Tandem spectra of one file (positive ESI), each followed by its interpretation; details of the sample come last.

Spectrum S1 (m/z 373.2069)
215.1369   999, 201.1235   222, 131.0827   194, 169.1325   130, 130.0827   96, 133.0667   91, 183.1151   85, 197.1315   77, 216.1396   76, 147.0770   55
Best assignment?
Best ion formula, uncertain: C16H29N4O6+. Confidence 0.52. Observed at 0.9 min.
Assigned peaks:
  131.0827 C5H11N2O2+
  147.0770 C5H11N2O3+
  169.1325 C9H17N2O+
  183.1151 C14H15+
  201.1235 C9H17N2O3+
  215.1369 C10H19N2O3+

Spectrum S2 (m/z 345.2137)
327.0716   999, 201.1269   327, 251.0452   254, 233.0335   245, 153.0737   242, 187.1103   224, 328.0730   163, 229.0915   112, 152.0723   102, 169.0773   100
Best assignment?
The ion is C15H29N4O5+. A better scan would help confirm this. Some main peaks are unassigned, so the spectrum may be mixed. Observed at 2.3 min.

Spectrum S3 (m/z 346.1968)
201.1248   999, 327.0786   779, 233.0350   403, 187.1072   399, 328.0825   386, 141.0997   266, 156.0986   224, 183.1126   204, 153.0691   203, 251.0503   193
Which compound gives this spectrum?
Best ion formula, uncertain: C15H28N3O6+. A better scan would help confirm this. Some main peaks are unassigned, so the spectrum may be mixed. Observed at 2.4 min.

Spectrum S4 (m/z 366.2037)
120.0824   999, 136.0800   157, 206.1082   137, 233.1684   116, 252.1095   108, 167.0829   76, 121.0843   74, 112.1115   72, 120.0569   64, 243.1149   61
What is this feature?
Best ion formula, uncertain: C18H28N3O5+. A better scan would help confirm this. Some main peaks are unassigned, so the spectrum may be mixed. Observed at 2.6 min.

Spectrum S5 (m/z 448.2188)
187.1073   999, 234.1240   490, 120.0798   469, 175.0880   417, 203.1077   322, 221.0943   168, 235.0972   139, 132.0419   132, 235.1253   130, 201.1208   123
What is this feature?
Formula: undetermined. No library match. Observed at 2.6 min.

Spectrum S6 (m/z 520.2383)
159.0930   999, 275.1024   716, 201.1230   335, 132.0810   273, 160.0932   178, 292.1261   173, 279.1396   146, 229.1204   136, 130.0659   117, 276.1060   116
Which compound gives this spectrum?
Low-mass fragments fit 132.0810 C9H10N+, 130.0659 C9H8N+. Formula: undetermined. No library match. Observed at 2.7 min.

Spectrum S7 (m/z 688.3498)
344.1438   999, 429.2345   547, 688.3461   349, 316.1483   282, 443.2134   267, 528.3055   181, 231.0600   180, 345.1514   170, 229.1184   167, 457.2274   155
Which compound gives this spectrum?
Formula: undetermined. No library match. Observed at 2.8 min.

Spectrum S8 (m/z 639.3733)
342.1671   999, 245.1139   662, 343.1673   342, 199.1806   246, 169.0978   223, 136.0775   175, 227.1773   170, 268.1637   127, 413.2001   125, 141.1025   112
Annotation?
Ion C30H51N6O9+, likely [M+H]+ of C30H50N6O9; structure open. Likely class: Polypeptides. A better scan would help confirm this. Confidence 0.89. Observed at 2.9 min.
Assigned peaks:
  141.1025 C7H13N2O+
  169.0978 C8H13N2O2+
  199.1806 C11H23N2O+
  227.1773 C17H23+

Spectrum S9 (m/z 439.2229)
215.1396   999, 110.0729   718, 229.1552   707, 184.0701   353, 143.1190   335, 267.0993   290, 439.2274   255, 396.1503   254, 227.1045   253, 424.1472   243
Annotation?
Low-mass fragments fit 143.1190 C7H15N2O+. Formula: undetermined. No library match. Observed at 3.7 min.

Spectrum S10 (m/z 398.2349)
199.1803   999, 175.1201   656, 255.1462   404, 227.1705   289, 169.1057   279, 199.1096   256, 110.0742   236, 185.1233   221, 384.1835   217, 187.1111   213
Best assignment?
Formula: undetermined. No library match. Observed at 3.7 min.

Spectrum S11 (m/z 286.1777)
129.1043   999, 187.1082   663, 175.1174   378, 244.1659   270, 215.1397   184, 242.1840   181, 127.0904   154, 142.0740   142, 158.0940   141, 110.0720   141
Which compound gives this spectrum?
Losses from the precursor: C2H2O to 244.1659. Formula: undetermined. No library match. Observed at 3.7 min.

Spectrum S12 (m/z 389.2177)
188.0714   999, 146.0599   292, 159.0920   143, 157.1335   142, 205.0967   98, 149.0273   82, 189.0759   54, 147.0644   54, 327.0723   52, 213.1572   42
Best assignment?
Tentatively CC(C)CC(NC(=O)C(C)N)C(=O)NC(Cc1c[nH]c2ccccc12)C(=O)O or a related isomer (C20H28N4O4, [M+H]+). Likely class: Polypeptides. Confidence 0.52. Observed at 3.8 min.
Structure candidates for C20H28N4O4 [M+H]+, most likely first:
  31% CC(C)CC(NC(=O)C(C)N)C(=O)NC(Cc1c[nH]c2ccccc12)C(=O)O
  4% CCC(C)C(NC(=O)C(C)N)C(=O)NC(Cc1c[nH]c2ccccc12)C(=O)O
  65% something else
Assigned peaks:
  146.0599 C9H8NO+
  157.1335 C8H17N2O+
  159.0920 C10H11N2+
  188.0714 C11H10NO2+
  205.0967 C11H13N2O2+

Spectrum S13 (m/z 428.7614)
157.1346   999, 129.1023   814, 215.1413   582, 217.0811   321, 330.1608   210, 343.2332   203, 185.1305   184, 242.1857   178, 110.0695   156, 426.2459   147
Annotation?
Low-mass fragments fit 157.1346 C8H17N2O+. Formula: undetermined. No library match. Observed at 3.8 min.

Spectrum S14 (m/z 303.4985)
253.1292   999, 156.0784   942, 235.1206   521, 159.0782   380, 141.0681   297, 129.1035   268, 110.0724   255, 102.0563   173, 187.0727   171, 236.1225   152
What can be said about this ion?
Low-mass fragments fit 102.0563 C4H8NO2+. Formula: undetermined. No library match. Observed at 3.9 min.

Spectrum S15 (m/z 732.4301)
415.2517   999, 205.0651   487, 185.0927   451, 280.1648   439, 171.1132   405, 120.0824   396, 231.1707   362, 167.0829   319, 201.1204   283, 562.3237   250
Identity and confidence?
Formula: undetermined. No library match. Observed at 4.1 min.

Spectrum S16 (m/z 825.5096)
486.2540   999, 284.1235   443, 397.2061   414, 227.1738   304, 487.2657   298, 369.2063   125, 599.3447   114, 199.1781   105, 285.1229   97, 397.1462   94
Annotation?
Best ion formula, uncertain: C39H69N8O11+. Confidence 0.76. Observed at 4.1 min.

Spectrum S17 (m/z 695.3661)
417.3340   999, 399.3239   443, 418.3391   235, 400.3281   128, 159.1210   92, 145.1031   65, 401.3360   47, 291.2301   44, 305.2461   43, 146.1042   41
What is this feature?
Ion C33H59O13S+, likely [M+H]+ of C33H58O13S; structure open. Confidence 0.89. Observed at 4.4 min.
Assigned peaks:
  145.1031 C8H17S+
  159.1210 C9H19S+
  291.2301 C19H31O2+
  305.2461 C20H33O2+
  399.3239 C27H43O2+
  417.3340 C27H45O3+

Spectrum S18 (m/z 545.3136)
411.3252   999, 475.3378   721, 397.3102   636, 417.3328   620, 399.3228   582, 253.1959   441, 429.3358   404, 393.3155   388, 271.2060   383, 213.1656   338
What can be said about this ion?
Ion C28H49O8S+, likely [M+H]+ of C28H48O8S; structure open. Likely class: Steroids and steroid derivatives. Confidence 0.82. Observed at 4.4 min.
Assigned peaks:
  213.1656 C13H25S+
  393.3155 C25H45OS+
  399.3228 C27H43O2+
  411.3252 C25H47O2S+
  417.3328 C27H45O3+
  429.3358 C25H49O3S+

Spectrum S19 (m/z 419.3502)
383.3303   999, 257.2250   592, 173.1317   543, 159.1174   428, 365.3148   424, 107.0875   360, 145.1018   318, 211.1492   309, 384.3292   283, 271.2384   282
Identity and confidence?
The ion is C27H47O3+. Likely class: Steroids and steroid derivatives. A better scan would help confirm this. Confidence 0.98. Observed at 4.9 min.
Structure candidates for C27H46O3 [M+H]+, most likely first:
  24% 7alpha,12alpha-dihydroxy-5beta-cholestan-3-one, CC(C)CCCC(C)C1CCC2C3C(O)CC4CC(=O)CCC4(C)C3CC(O)C12C
  76% something else
Assigned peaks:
  145.1018 C11H13+
  159.1174 C12H15+
  173.1317 C13H17+
  211.1492 C16H19+
  257.2250 C19H29+
  383.3303 C27H43O+ loss of 2 H2O

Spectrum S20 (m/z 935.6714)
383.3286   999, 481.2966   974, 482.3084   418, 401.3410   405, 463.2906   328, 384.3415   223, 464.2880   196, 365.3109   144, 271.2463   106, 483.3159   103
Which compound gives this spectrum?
Best ion formula, uncertain: C54H93O12+. The selected precursor is its M+2 isotope peak. Confidence 0.71. Observed at 5.0 min.

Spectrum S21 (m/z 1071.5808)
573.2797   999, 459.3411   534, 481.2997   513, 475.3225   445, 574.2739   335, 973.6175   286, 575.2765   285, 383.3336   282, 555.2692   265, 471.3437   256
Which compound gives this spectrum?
Best ion formula, uncertain: C54H96KO14S2+. This ion alone may not settle the call. Confidence 0.70. Observed at 5.1 min.

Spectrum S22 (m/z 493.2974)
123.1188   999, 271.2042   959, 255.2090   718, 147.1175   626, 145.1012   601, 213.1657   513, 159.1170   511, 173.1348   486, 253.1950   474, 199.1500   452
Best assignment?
Best ion formula, uncertain: C28H45O5S+. Confidence 0.69. Observed at 5.2 min.
Assigned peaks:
  145.1012 C11H13+
  147.1175 C11H15+
  159.1170 C12H15+
  173.1348 C10H21S+
  199.1500 C12H23S+
  213.1657 C13H25S+
  253.1950 C19H25+
  255.2090 C19H27+
  271.2042 C19H27O+

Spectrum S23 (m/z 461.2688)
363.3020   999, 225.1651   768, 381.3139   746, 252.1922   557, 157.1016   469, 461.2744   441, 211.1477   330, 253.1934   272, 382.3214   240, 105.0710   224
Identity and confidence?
Losses from the precursor: SO3 to 381.3139. Low-mass fragments fit 157.1016 C12H13+. Formula: undetermined. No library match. Observed at 6.5 min.

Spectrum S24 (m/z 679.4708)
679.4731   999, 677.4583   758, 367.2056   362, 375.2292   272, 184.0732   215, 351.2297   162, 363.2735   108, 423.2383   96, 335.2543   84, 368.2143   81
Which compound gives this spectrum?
Best ion formula, uncertain: C37H68NaO9+. A better scan would help confirm this. Observed at 7.4 min.

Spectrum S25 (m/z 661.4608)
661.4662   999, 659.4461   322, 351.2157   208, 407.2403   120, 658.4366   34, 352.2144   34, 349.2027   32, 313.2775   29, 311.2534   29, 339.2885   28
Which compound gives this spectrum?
Best ion formula, uncertain: C37H66NaO8+. This ion alone may not settle the call. Confidence 0.64. Observed at 7.5 min.
Assigned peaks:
  311.2534 C17H36NaO3+
  349.2027 C20H29O5+
  661.4662 C37H66NaO8+ (precursor)

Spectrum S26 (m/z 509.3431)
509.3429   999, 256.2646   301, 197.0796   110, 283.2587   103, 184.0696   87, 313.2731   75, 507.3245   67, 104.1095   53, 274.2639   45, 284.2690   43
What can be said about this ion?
Formula: undetermined. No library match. Observed at 7.6 min.

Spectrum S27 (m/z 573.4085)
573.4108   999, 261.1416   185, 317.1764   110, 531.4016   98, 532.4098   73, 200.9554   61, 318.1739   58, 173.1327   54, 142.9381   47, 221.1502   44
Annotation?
The ion is C33H58NaO6+. A better scan would help confirm this. Observed at 8.5 min.

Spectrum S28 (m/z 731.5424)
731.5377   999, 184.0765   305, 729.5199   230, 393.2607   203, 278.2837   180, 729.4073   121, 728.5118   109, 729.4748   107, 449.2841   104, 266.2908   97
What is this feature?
Best ion formula, uncertain: C40H77NO8P+. The selected precursor is its M+1 isotope peak. Observed at 8.6 min.

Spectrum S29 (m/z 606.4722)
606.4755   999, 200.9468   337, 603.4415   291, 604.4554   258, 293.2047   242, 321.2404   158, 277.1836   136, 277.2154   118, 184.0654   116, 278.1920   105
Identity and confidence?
Best ion formula, uncertain: C36H64NO6+. Observed at 8.8 min.

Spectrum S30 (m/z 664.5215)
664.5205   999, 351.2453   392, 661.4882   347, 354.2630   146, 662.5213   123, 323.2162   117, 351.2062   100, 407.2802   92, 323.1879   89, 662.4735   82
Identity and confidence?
Best ion formula, uncertain: C38H72NaO7+. The selected precursor is its M+1 isotope peak. Observed at 9.2 min.

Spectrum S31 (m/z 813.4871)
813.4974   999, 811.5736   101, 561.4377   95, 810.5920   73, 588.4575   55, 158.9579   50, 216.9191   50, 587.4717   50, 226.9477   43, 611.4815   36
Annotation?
Best ion formula, uncertain: C45H75KO8P+. This ion alone may not settle the call. Observed at 9.4 min.

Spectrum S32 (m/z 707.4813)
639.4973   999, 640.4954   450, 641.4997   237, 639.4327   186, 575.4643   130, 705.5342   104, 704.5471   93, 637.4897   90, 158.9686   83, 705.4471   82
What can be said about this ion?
Candidate ion formulas, none certain: C37H72O10P+ 0.23. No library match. Observed at 9.6 min.

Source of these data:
Source given for the study: animalia
Instrument: maXis
Preparation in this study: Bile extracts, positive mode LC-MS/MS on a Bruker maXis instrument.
Method: positive mode LC-MS/MS, maXis
Material: bile
Project: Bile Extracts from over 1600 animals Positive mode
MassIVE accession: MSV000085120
